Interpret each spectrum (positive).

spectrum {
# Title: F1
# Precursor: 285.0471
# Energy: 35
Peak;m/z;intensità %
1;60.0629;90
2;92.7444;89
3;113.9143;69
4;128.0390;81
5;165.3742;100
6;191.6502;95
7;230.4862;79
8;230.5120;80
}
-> Ion formula probably C10H13N4O2S2+. This scan alone may not settle the call. Some main peaks are unassigned, so the spectrum may be mixed. It comes off at 1.9 min.

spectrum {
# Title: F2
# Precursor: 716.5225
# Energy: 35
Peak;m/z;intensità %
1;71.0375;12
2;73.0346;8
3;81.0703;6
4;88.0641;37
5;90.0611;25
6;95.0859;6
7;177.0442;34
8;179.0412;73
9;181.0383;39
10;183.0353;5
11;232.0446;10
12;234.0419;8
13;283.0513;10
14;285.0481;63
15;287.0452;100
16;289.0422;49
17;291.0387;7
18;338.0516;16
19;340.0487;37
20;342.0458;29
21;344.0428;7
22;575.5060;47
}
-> Ion formula probably C39H75NO8P+. The spectrum may be mixed. It comes off at 1.9 min.

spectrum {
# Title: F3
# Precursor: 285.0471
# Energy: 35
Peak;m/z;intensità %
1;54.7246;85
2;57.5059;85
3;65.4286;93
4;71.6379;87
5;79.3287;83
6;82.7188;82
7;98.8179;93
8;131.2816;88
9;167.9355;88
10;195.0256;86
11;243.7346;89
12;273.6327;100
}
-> Ion formula probably C10H13N4O2S2+. This scan alone may not settle the call. Some main peaks are unassigned, so the spectrum may be mixed. It comes off at 1.9 min.

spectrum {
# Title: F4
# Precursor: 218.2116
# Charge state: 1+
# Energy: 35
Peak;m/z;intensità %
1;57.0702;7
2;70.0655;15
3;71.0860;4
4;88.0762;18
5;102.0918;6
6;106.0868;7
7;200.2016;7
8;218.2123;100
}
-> [M+H]+ of C12H27NO2; best candidate, uncertain: 2-[2-hydroxyethyl(octyl)amino]ethanol, CCCCCCCCN(CCO)CCO. Estimated probability 0.60. It comes off at 2.0 min.
Possible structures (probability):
- 2-[2-hydroxyethyl(octyl)amino]ethanol, CCCCCCCCN(CCO)CCO as [M+H]+ 60%
- Dodecanoic acid, CCCCCCCCCCCC(=O)O as [M+NH4]+ 7%
- not listed 33%
Peaks:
- 57.0702 C4H9+ loss of C8H19NO2
- 70.0655 C4H8N+ loss of C8H20O2
- 71.0860 C5H11+ loss of C7H17NO2
- 88.0762 C4H10NO+ loss of C8H18O
- 102.0918 C5H12NO+ loss of C7H16O
- 106.0868 C4H12NO2+ loss of C8H16
- 200.2016 C12H26NO+ loss of H2O
- 218.2123 C12H28NO2+ (precursor)

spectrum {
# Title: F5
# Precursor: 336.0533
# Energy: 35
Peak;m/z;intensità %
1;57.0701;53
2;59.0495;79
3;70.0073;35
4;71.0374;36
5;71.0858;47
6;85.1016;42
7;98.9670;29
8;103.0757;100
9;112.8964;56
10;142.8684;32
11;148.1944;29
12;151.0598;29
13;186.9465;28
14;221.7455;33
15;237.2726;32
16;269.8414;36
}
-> Ion formula probably C11H15KN5O3S+. This ion alone may not settle the call. Estimated probability 0.52. It comes off at 2.0 min.
Peaks:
- 57.0701 C4H9+
- 59.0495 C3H7O+
- 71.0858 C5H11+
- 85.1016 C6H13+
- 98.9670 C2H4KS+
- 103.0757 C5H11O2+

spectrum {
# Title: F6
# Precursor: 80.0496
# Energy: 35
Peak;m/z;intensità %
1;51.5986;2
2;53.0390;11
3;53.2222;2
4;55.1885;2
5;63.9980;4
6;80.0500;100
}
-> Ion formula C5H6N+; adduct and structure open. Possibly formed in the source. Estimated probability 0.99. It comes off at 2.0 min.
Peaks:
- 53.0390 C4H5+ loss of HCN
- 80.0500 C5H6N+ (precursor)

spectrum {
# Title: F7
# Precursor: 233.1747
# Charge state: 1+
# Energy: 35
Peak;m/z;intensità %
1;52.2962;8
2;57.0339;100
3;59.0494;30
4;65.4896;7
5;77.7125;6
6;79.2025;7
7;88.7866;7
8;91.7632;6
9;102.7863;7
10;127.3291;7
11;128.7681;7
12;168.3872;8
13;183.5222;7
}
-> Ion formula C12H25O4+; adduct and structure open. Estimated probability 0.99. It comes off at 2.1 min.
Peaks:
- 57.0339 C3H5O+ loss of C9H20O3
- 59.0494 C3H7O+ loss of C9H18O3

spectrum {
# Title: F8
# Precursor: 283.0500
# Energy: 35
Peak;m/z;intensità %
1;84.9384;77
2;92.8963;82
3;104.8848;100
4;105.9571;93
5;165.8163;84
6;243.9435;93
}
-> Reads as inorganic or metal-containing ion. Estimated probability 0.65. It comes off at 2.1 min.

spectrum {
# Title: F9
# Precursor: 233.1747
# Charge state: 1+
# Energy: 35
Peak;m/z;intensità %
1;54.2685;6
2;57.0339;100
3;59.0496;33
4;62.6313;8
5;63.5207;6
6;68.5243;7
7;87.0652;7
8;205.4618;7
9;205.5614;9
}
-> Ion formula C12H25O4+; adduct and structure open. Estimated probability 0.96. It comes off at 2.2 min.
Peaks:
- 57.0339 C3H5O+ loss of C9H20O3
- 59.0496 C3H7O+ loss of C9H18O3

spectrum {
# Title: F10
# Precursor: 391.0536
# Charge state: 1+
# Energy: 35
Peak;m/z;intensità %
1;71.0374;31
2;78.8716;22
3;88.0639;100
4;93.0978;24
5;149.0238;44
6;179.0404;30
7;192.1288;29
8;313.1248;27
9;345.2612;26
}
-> Tentative formulas, best first: C16H15N4O4S2+ (52% of fragment height). It comes off at 2.2 min.

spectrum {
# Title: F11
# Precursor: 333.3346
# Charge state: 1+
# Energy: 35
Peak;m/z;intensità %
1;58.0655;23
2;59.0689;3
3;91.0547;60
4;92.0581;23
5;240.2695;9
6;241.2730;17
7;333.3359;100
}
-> [M]+ of C23H42N; probably Benzyl-dimethyl-tetradecylammonium, CCCCCCCCCCCCCC[N+](C)(C)Cc1ccccc1 or a near isomer. What was isolated is the M+1 isotope of that ion. Estimated probability 0.88. It comes off at 2.2 min.

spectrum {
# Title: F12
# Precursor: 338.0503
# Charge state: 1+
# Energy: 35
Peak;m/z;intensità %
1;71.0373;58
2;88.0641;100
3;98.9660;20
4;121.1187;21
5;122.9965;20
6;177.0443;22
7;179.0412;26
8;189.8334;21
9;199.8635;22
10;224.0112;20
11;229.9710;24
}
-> Reads as inorganic or metal-containing ion. This scan alone may not settle the call. Estimated probability 0.78. It comes off at 2.2 min.

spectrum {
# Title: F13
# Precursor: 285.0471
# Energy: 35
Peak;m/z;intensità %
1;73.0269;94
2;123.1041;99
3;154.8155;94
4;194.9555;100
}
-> [M+H]+ of C10H12N4O2S2; best candidate, uncertain: Sulfaethidole, CCc1nnc(NS(=O)(=O)c2ccc(N)cc2)s1. This scan alone may not settle the call. Estimated probability 0.56. It comes off at 2.3 min.
Possible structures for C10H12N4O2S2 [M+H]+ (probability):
- Sulfaethidole, CCc1nnc(NS(=O)(=O)c2ccc(N)cc2)s1 56%
- not listed 44%

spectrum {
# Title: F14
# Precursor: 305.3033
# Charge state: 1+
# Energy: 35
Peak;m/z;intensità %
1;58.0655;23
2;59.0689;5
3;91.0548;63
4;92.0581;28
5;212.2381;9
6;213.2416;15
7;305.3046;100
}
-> Ion formula C21H38N+; adduct and structure open. What was isolated is the M+1 isotope of that ion. Estimated probability 0.97. It comes off at 2.4 min.

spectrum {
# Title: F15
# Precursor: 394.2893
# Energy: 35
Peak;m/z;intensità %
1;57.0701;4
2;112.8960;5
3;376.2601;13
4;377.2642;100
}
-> Ion formula probably C21H37N4O3+. What was isolated is the M+1 isotope of that ion. It comes off at 2.4 min.

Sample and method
Source: Vibrio cholerae
Instrument: Thermo Fusion Orbitrap
Study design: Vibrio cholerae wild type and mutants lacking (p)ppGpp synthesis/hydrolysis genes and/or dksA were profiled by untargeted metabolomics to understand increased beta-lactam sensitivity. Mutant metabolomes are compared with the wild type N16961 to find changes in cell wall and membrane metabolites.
Strain: N16961 background
Method: hilic pos
Material: bacterial cells
This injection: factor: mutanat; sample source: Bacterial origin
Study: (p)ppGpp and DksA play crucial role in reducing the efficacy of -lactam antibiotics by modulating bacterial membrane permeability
